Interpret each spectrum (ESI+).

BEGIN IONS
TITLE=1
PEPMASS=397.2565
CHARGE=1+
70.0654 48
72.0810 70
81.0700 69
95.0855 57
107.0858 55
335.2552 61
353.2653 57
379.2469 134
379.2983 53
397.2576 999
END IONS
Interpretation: Mass differences fit H2O to 379.2469, CO2 to 353.2653. Fragments with one fitting formula: 107.0858 C8H11+, 95.0855 C7H11+, 81.0700 C6H9+, 72.0810 C4H10N+, 70.0654 C4H8N+. Often a marker: 70.0654 (proline immonium); isomers are possible. RT 206 s.

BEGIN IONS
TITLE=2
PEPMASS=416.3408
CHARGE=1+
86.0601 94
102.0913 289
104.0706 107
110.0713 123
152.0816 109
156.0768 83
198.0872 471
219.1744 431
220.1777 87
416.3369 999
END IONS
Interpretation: Fragments with one fitting formula: 104.0706 C4H10NO2+, 86.0601 C4H8NO+. RT 204 s.

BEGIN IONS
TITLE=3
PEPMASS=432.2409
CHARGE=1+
69.0702 100 C5H9+
74.0604 110 C3H8NO+
81.0701 123 C6H9+
95.0856 112 C7H11+
102.0549 175 C4H8NO2+
109.1011 102 C8H13+
118.0862 999 C5H12NO2+
120.0655 359 C4H10NO3+
146.0271 228 C5H8NO2S+
414.2303 100 C21H36NO5S+
END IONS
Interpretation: Tentative composition C21H38NO6S+. This scan alone may not settle the call. RT 206 s.

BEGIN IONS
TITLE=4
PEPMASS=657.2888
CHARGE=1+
70.0655 220 C4H8N+
180.1017 257 C10H14NO2+
205.0708 205
313.1513 322
329.1465 225
361.1157 999
362.1201 198
501.1859 200 C28H30NaO7+
625.2626 580 C33H38N4NaO7+
657.2888 273 C34H42N4NaO8+ (precursor)
END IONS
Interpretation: C34H42N4NaO8+; most likely C34H42N4O8 as [M+Na]+. No structure assigned. Class: Tetrapyrroles and derivatives. RT 204 s.
Chance of each structure for C34H42N4O8 [M+Na]+: 0.16 CCC1=C(C)C(Cc2[nH]c(C3c4[nH]c(CC5NC(=O)C(C)=C5CCO)c(C)c4C(=O)C3C(=O)OC)c(CCC(=O)O)c2C)NC1=O (in silico) | 0.84 none of these

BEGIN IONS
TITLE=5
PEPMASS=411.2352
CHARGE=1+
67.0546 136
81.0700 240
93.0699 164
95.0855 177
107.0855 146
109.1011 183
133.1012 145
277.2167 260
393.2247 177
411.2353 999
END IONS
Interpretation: Mass differences fit H2O to 393.2247. Fragments with one fitting formula: 109.1011 C8H13+, 107.0855 C8H11+, 95.0855 C7H11+, 93.0699 C7H9+, 81.0700 C6H9+, 67.0546 C5H7+. RT 207 s.

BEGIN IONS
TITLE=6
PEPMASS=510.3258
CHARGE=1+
81.0700 451 C6H9+
95.0855 332 C7H11+
99.0805 389 C6H11O+
110.0712 330
125.0962 436 C8H13O+
151.1118 333 C10H15O+
173.1171 346 C9H17O3+
189.1123 540 C9H17O4+
277.2156 999 C18H29O2+
295.2265 388
END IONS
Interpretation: C24H48NO10+; most likely C24H44O10 as [M+NH4]+. No structure assigned. RT 207 s.

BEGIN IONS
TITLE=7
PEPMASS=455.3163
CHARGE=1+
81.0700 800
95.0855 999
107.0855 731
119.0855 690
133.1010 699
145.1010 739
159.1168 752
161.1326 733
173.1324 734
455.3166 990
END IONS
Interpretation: Fragments with one fitting formula: 173.1324 C13H17+, 161.1326 C12H17+, 159.1168 C12H15+, 145.1010 C11H13+, 119.0855 C9H11+, 107.0855 C8H11+, 95.0855 C7H11+, 81.0700 C6H9+. RT 207 s.

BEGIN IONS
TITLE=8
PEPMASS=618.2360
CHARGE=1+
148.0038 999
359.2326 53
395.2555 260
396.2585 88
484.2487 165
485.2484 52
502.2581 188
503.2619 58
520.2701 246 C26H43NNaO6S+
521.2736 73
END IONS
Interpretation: Tentatively 3-Sulfocholyltaurine, CC(CCC(=O)NCCS(=O)(=O)O)C1CCC2C3C(O)CC4CC(OS(=O)(=O)O)CCC4(C)C3CC(O)C12C or a related isomer (C26H45NO10S2, [M+Na]+). Class: Steroids and steroid derivatives. RT 203 s.
Chance of each structure for C26H45NO10S2 [M+Na]+: 0.14 3-Sulfocholyltaurine, CC(CCC(=O)NCCS(=O)(=O)O)C1CCC2C3C(O)CC4CC(OS(=O)(=O)O)CCC4(C)C3CC(O)C12C | 0.09 CC(CCC(=O)NCCS(=O)(=O)O)C1CCC2C3C(OS(=O)(=O)O)CC4CC(O)CCC4(C)C3CC(O)C12C | 0.07 CC(CCC(=O)NCCS(=O)(=O)O)C1CCC2C3C(OS(=O)(=O)O)C(O)C4CC(O)CCC4(C)C3CCC12C | 0.70 none of these

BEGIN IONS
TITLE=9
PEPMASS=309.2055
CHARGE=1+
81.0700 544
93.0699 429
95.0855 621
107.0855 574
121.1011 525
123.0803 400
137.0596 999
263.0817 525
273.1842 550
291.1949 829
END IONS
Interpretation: Mass differences fit H2O to 291.1949, 2 H2O to 273.1842. Fragments with one fitting formula: 107.0855 C8H11+, 95.0855 C7H11+, 93.0699 C7H9+, 81.0700 C6H9+. RT 205 s.

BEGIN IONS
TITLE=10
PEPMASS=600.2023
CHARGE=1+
72.0810 244
84.0808 271
149.0598 334 C9H9O2+
161.0598 415 C10H9O2+
247.0597 238 C13H11O5+
259.0963 318 C15H15O4+
301.1064 999 C17H17O5+
327.0866 247 C18H15O6+
329.1020 530 C18H17O6+
547.1588 559 C30H27O10+
END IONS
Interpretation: Tentative composition C30H34NO12+. RT 204 s.

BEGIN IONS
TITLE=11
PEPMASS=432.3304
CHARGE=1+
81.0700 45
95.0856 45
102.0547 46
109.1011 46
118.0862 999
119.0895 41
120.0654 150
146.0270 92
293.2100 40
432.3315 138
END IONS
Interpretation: Fragments with one fitting formula: 120.0654 C4H10NO3+, 118.0862 C5H12NO2+. Formula candidates: C23H46NO6+, score 0.45. RT 205 s.

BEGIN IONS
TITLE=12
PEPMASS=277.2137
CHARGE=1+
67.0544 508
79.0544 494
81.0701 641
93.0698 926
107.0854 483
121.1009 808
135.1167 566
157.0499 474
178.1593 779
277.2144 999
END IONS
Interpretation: Fragments with one fitting formula: 81.0701 C6H9+, 67.0544 C5H7+. RT 207 s.

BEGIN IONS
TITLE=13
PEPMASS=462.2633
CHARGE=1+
81.0700 254 C6H9+
95.0855 272 C7H11+
107.0856 232 C8H11+
126.0219 999 C2H8NO3S+
159.1168 329 C12H15+
209.1327 338 C16H17+
227.1431 274 C16H19O+
319.2421 347 C24H31+
337.2519 606 C24H33O+
462.2657 630 C26H40NO4S+ (precursor)
END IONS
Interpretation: Tentative composition C26H40NO4S+. Possibly formed in the source. RT 205 s.

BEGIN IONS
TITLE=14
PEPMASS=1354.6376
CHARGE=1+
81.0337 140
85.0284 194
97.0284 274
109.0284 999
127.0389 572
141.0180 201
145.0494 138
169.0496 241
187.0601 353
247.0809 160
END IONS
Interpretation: Tentative composition C63H101O31+. The selected precursor is its M+1 isotope peak. RT 204 s.

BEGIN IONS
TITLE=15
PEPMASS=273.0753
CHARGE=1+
95.0491 150 C6H7O+
107.0491 318 C7H7O+
123.0440 999 C7H7O2+
124.0473 75
151.0389 309 C8H7O3+
153.0182 114 C7H5O4+
179.0338 499 C9H7O4+
227.0702 171 C14H11O3+
255.0648 259 C15H11O4+
273.0753 873 C15H13O5+ (precursor)
END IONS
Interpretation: [M+H]+ of C15H12O5; best candidate, uncertain: BIDD:ER0071, O=C1c2c(O)cc(O)cc2OCC1c1ccc(O)cc1. Class: Isoflavonoids. RT 205 s.
Chance of each structure for C15H12O5 [M+H]+: 0.53 BIDD:ER0071, O=C1c2c(O)cc(O)cc2OCC1c1ccc(O)cc1 | 0.18 6-Hydroxydihydrodaidzein, O=C1c2cc(O)c(O)cc2OCC1c1ccc(O)cc1 | 0.05 8-Hydroxydihydrodaidzein, O=C1c2ccc(O)c(O)c2OCC1c1ccc(O)cc1 | 0.04 7,8-dihydroxy-3-(4-hydroxyphenyl)-3,4-dihydrochromen-2-one, O=C1Oc2c(ccc(O)c2O)CC1c1ccc(O)cc1 | 0.20 none of these

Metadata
Species: Mus musculus
Mass spectrometer: Q Exactive
Study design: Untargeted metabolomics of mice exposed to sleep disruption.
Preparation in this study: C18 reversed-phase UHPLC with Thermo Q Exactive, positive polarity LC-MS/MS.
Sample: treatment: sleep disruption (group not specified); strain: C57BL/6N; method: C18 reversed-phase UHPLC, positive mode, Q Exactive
Study: ONR MouseStudy
Accession: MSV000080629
